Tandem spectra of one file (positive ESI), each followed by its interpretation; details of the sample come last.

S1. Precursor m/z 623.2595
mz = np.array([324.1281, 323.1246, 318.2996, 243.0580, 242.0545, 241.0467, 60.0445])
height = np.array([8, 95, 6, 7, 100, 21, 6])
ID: Ranked ion formulas (unconfirmed): C28H44N2NaO10S+, score 0.15. Low-mass fragments fit 60.0445 C2H6NO+. Retention time: 6.0 min.

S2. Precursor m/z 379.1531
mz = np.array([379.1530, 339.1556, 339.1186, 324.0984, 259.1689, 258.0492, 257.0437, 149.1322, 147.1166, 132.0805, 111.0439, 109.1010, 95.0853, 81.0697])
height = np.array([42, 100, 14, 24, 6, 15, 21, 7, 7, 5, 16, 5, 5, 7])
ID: Tentative composition C23H23O5+. This ion alone may not settle the call. Much of the strong signal is not assigned to this ion. Retention time: 6.0 min.

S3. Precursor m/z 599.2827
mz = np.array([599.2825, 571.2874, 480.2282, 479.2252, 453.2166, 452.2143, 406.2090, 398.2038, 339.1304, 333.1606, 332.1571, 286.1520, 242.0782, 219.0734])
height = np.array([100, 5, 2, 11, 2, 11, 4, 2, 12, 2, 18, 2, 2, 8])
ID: Ion C32H40N4NaO6+, likely [M+Na]+ of C32H40N4O6; structure open. This ion alone may not settle the call. Retention time: 6.1 min.
Assigned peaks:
- 219.0734: C9H12N2NaO3+
- 242.0782: C12H13NNaO3+
- 286.1520: C14H21N3NaO2+
- 332.1571: C15H23N3NaO4+
- 398.2038: C20H29N3NaO4+
- 406.2090: C22H29N3NaO3+
- 452.2143: C23H31N3NaO5+
- 479.2252: C24H32N4NaO5+
- 571.2874: C31H40N4NaO5+ loss of CO
- 599.2825: C32H40N4NaO6+ precursor

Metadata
Source: Alternaria
Instrument: Q Exactive
Extract: ethyl acetate
Method: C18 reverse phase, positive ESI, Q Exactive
Time: 3 weeks
Material: fungal culture extract
Data set: Chemical and Genetic Fungal Diversity
